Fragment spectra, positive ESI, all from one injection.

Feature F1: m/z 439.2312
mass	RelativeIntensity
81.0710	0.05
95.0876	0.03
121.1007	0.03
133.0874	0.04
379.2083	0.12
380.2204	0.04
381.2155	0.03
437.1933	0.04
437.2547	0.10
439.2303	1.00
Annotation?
Ion formula C21H36NaO8+; adduct and structure open. A better scan would help confirm this. RT = 341 s

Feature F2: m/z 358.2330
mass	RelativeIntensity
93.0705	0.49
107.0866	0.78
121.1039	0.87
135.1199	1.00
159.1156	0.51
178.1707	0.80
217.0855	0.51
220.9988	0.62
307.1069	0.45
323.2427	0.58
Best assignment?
Ion formula probably C21H32N3S+. A better scan would help confirm this. RT = 341 s

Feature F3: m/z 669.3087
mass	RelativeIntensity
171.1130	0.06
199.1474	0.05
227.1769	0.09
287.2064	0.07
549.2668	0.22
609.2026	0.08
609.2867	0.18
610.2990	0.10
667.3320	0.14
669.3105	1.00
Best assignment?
Ion formula probably C31H50NaO14+. Estimated probability 0.82. RT = 344 s.
Peaks: 669.3105 = C31H50NaO14+ (precursor) | 610.2990 = C31H46O12+• | 609.2867 = C29H46NaO12+ (loss of C2H4O2) | 199.1474 = C15H19+

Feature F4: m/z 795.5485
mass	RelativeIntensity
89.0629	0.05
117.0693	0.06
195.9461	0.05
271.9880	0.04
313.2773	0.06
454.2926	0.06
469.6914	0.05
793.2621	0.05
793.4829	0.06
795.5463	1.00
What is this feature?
Ion formula probably C39H80NaO14+. Another ion of the same compound would help confirm this. RT = 347 s

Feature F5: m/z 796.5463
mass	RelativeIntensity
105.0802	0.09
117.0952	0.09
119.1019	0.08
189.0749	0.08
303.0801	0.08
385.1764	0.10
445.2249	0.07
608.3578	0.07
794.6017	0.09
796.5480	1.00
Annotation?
Ion formula probably C42H80NNaO9P+. Another ion of the same compound would help confirm this. RT = 349 s

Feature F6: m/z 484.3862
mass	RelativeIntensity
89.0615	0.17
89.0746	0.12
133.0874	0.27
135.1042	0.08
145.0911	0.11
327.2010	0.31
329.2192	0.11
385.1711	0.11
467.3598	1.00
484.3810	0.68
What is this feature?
Ion formula probably C24H54NO8+. A better scan would help confirm this. Estimated probability 0.74. RT = 352 s.
Peaks: 484.3810 = C24H54NO8+ (precursor) | 467.3598 = C24H51O8+ (loss of NH3) | 327.2010 = C14H31O8+

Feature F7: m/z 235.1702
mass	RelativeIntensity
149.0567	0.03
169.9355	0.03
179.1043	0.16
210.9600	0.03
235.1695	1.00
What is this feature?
Ion formula C15H23O2+; adduct and structure open. A better scan would help confirm this. RT = 353 s

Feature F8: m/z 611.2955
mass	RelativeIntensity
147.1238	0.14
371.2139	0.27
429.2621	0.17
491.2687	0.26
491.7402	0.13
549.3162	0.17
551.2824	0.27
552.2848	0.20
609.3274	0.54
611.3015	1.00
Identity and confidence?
Small ions: 147.1238 C5H15N4O+. RT = 355 s

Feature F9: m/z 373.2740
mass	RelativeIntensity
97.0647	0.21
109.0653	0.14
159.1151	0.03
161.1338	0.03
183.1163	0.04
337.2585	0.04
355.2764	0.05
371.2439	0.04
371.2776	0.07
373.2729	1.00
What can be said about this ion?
Ion formula C24H37O3+; adduct and structure open. RT = 358 s

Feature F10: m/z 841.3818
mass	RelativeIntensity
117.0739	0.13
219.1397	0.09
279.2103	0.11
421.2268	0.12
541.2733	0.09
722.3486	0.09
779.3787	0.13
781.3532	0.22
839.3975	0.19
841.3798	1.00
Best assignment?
Ion formula probably C41H54N8NaO10+. A better scan would help confirm this. Estimated probability 0.79. RT = 359 s.
Peaks: 841.3798 = C41H54N8NaO10+ (precursor) | 781.3532 = C40H50N6NaO9+ (loss of CH4N2O) | 279.2103 = C21H27+

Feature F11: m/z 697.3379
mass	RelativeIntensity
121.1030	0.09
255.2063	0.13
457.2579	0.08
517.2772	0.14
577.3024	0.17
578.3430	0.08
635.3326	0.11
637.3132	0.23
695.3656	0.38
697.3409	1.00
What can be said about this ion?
Ion formula probably C33H54NaO14+. A better scan would help confirm this. RT = 362 s

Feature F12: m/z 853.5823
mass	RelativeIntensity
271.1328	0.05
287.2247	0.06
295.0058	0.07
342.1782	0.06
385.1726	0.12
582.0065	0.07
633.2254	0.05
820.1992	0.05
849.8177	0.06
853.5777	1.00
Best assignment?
Ion formula probably C42H86NaO15+. Another ion of the same compound would help confirm this. RT = 363 s

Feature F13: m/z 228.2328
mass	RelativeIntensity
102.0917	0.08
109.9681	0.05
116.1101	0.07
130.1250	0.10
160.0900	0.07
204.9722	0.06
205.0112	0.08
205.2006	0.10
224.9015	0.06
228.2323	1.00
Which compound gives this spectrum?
Ion formula probably C14H30NO+. A better scan would help confirm this. RT = 367 s

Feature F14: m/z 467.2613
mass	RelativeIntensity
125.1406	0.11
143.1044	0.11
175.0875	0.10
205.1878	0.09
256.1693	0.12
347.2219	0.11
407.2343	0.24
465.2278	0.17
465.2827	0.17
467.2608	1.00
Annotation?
Ion formula probably C23H40NaO8+. RT = 368 s

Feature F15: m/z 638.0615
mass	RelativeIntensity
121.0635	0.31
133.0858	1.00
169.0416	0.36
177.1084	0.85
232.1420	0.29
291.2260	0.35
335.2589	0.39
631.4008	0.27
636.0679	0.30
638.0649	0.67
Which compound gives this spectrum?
Unassigned. RT = 368 s

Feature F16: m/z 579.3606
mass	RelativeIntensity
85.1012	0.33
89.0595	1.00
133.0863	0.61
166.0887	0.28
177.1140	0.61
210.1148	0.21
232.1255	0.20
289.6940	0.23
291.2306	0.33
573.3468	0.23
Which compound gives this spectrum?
Small ions: 133.0863 C6H13O3+, 89.0595 C4H9O2+, 85.1012 C6H13+. RT = 369 s

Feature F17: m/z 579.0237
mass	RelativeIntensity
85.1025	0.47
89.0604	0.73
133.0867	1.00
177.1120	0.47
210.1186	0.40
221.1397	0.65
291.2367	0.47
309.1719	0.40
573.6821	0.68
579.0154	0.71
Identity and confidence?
Small ions: 89.0604 C4H9O2+. RT = 370 s

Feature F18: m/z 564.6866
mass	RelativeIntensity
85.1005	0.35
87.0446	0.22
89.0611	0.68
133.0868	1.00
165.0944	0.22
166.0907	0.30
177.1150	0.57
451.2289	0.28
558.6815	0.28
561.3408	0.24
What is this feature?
Small ions: 87.0446 C4H7O2+, 85.1005 C6H13+. RT = 370 s

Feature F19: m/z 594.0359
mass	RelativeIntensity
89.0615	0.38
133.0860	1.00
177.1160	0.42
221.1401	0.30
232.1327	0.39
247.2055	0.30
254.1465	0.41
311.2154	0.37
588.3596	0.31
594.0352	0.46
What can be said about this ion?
Small ions: 133.0860 C6H13O3+. RT = 370 s

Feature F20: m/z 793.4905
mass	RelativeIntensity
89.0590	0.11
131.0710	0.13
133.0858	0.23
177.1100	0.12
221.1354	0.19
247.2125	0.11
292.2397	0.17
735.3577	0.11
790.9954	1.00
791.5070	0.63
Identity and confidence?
Small ions: 131.0710 C6H11O3+, 89.0590 C4H9O2+. RT = 370 s

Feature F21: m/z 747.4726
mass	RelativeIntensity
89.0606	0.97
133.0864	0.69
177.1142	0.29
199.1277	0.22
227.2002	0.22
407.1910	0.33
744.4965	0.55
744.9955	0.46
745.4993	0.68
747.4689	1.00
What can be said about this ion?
Small ions: 133.0864 C6H13O3+. RT = 372 s

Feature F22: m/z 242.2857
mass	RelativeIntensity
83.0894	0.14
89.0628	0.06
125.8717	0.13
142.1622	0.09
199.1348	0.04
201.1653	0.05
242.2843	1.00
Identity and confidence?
Ion formula probably C16H36N+. A better scan would help confirm this. RT = 373 s

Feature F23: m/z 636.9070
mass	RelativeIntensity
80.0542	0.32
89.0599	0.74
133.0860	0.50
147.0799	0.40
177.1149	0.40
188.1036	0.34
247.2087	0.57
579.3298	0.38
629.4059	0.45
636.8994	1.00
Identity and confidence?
Small ions: 133.0860 C6H13O3+, 89.0599 C4H9O2+. RT = 374 s

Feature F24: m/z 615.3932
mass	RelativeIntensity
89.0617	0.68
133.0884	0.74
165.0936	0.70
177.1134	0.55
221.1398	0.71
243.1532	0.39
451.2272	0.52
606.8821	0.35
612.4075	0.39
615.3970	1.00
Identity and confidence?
Ion formula probably C29H59O13+. A better scan would help confirm this. Some main peaks are unassigned, so the spectrum may be mixed. RT = 374 s

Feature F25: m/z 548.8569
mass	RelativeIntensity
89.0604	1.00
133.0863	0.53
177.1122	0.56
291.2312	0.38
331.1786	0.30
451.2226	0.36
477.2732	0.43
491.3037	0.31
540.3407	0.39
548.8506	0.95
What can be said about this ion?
Small ions: 133.0863 C6H13O3+, 89.0604 C4H9O2+. RT = 376 s

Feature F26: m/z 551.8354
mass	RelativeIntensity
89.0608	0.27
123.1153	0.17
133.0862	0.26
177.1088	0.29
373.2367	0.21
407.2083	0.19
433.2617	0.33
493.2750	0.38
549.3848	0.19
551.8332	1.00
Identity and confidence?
Small ions: 133.0862 C6H13O3+. RT = 376 s

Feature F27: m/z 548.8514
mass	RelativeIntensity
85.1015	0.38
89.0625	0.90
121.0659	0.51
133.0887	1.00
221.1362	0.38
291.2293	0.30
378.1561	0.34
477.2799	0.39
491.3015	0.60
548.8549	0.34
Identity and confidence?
Small ions: 85.1015 C6H13+. RT = 377 s

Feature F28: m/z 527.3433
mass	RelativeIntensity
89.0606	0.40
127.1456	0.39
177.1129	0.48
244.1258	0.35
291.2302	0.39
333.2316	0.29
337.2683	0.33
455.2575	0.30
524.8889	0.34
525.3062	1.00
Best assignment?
Ion formula probably C25H51O11+. A better scan would help confirm this. Some main peaks are unassigned, so the spectrum may be mixed. RT = 377 s

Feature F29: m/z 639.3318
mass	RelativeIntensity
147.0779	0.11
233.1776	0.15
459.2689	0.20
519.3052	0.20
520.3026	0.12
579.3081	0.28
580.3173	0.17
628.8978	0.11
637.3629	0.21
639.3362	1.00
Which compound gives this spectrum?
Ion formula probably C31H52NaO12+. A better scan would help confirm this. RT = 379 s

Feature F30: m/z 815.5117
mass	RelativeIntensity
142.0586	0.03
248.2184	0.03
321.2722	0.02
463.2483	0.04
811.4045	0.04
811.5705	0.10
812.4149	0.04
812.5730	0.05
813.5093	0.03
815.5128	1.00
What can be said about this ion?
Ion formula probably C41H76NaO14+. Another ion of the same compound would help confirm this. RT = 379 s

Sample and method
Organism: Homo sapiens
Instrument: maXis
Study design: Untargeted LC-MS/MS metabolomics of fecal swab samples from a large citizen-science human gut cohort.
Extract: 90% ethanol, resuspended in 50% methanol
Material: feces
Clinical group: unhealthy (not otherwise specified)
Title: AmericanGut3K dataset
